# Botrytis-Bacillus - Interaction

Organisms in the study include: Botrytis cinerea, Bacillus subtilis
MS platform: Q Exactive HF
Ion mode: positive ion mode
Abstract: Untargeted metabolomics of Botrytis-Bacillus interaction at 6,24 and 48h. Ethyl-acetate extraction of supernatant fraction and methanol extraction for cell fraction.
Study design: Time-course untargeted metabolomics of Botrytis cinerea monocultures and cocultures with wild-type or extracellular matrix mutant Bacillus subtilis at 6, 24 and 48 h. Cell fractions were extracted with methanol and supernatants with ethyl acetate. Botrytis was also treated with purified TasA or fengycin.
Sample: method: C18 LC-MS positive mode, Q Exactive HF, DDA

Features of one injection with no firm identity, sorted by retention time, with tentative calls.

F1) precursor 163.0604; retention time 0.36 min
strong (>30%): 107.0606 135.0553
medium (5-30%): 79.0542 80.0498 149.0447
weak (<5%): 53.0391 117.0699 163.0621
Reads as siloxane background ion. This scan alone may not settle the call. Confidence 0.93.

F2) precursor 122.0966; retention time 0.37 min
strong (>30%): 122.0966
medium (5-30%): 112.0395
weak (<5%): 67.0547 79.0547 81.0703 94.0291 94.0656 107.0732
The ion is C8H12N+.

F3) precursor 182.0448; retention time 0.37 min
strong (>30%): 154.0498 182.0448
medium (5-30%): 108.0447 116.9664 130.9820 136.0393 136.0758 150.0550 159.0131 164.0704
C8H8NO4+; most likely C8H7NO4 as [M+H]+. No structure assigned. Likely class: Pyridines and derivatives. Confidence 0.81.
Assigned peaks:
- 182.0448 C8H8NO4+ precursor
- 154.0498 C7H8NO3+ loss of CO
- 136.0393 C7H6NO2+ loss of CH2O2
- 108.0447 C6H6NO+ loss of C2H2O3

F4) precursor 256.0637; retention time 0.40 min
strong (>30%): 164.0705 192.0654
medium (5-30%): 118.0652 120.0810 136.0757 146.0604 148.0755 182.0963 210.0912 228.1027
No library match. Tentative formulas, best first: C11H14NO4S+, score 0.83. If right, neutral C11H13NO4S, [M+H]+. If C11H14NO4S+: assigned ions: 192.0654 C10H10NO3+, 164.0705 C9H10NO2+, 148.0755 C9H10NO+, 146.0604 C9H8NO+, 136.0757 C8H10NO+, 120.0810 C8H10N+, 118.0652 C8H8N+.

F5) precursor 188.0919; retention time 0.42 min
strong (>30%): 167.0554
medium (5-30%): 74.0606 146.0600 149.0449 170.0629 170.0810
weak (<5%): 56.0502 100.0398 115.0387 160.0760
Reads as siloxane background ion. Confidence 0.95.

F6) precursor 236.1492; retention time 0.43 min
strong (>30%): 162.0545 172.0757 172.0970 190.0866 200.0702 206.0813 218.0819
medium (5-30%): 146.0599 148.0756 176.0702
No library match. No formula scored well.

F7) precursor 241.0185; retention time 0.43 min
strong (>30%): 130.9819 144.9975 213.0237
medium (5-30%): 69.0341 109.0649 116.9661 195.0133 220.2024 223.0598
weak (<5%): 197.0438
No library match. No formula scored well. Mass differences fit CO to 213.0237. Small ions: 69.0341 C4H5O+.

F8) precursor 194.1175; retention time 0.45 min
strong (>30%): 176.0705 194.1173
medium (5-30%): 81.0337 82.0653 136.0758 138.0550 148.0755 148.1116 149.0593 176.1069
C11H16NO2+; most likely C11H15NO2 as [M+H]+. No structure assigned. Confidence 0.79.
Possible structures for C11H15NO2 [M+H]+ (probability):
- Butyl 4-aminobenzoate, CCCCOC(=O)c1ccc(N)cc1, p=0.06
- 4-(Butylamino)benzoic acid, CCCCNc1ccc(C(=O)O)cc1, p=0.04
- not listed, p=0.90
Assigned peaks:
- 194.1173 C11H16NO2+ precursor
- 176.1069 C11H14NO+ loss of H2O
- 149.0593 C9H9O2+ loss of C2H7N
- 148.1116 C10H14N+ loss of CH2O2
- 148.0755 C9H10NO+ loss of C2H6O
- 138.0550 C7H8NO2+ loss of C4H8
- 136.0758 C8H10NO+ loss of C3H6O
- 82.0653 C5H8N+ loss of C6H8O2
- 81.0337 C5H5O+ loss of C6H11NO

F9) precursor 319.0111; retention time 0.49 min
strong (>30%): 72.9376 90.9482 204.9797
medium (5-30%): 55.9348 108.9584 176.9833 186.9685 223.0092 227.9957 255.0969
Reads as inorganic or metal-containing ion. Confidence 0.80.

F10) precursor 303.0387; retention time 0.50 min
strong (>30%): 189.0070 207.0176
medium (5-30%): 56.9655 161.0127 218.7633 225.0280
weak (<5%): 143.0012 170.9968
Reads as metal adduct ion. Confidence 0.65.

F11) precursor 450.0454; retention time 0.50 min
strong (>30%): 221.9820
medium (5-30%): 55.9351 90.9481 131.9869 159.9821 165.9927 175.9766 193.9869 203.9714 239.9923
Reads as inorganic or metal-containing ion. Confidence 0.80.

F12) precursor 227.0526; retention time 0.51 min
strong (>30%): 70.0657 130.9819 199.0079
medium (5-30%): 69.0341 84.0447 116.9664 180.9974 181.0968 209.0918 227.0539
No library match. No formula scored well. Small ions: 84.0447 C4H6NO+.

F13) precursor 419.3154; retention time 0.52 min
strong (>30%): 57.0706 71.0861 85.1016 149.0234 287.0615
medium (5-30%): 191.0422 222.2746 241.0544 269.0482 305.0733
C26H43O4+; most likely C26H42O4 as [M+H]+. No structure assigned. Likely class: Benzene and substituted derivatives. Confidence 0.95.
Possible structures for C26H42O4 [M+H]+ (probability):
- Diisononyl phthalate, CC(C)CCCCCCOC(=O)c1ccccc1C(=O)OCCCCCCC(C)C, p=0.30
- Bis(3,5,5-trimethylhexyl) phthalate, CC(CCOC(=O)c1ccccc1C(=O)OCCC(C)CC(C)(C)C)CC(C)(C)C, p=0.05
- bis(2,4-dimethylheptyl) benzene-1,2-dicarboxylate, CCCC(C)CC(C)COC(=O)c1ccccc1C(=O)OCC(C)CC(C)CCC, p=0.03
- not listed, p=0.62
Assigned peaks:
- 149.0234 C8H5O3+
- 85.1016 C6H13+
- 71.0861 C5H11+
- 57.0706 C4H9+

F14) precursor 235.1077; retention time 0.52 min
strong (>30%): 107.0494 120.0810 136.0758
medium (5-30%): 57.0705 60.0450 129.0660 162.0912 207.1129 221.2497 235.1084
C12H15N2O3+; most likely C12H14N2O3 as [M+H]+. No structure assigned. Likely class: Carboxylic acids and derivatives. Confidence 0.72.
Possible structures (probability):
- CYCLO(-PHE-SER), O=C1NC(Cc2ccccc2)C(=O)NC1CO as [M+H]+, p=0.39
- cyclo(L-Tyr-Ala), CC1NC(=O)C(Cc2ccc(O)cc2)NC1=O as [M+H]+, p=0.04
- Ser-phe, NC(CO)C(=O)NC(Cc1ccccc1)C(=O)O as [M+H-H2O]+, p=0.04
- not listed, p=0.53
Assigned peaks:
- 235.1084 C12H15N2O3+ precursor
- 207.1129 C11H15N2O2+ loss of CO
- 162.0912 C10H12NO+ loss of C2H3NO2
- 136.0758 C8H10NO+ loss of C4H5NO2
- 129.0660 C5H9N2O2+ loss of C7H6O
- 120.0810 C8H10N+ loss of C4H5NO3
- 107.0494 C7H7O+ loss of C5H8N2O2
- 60.0450 C2H6NO+ loss of C10H9NO2
- 57.0705 C4H9+ loss of C8H6N2O3

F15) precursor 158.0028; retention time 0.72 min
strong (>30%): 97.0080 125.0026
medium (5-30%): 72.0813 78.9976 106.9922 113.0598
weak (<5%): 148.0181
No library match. No formula scored well.
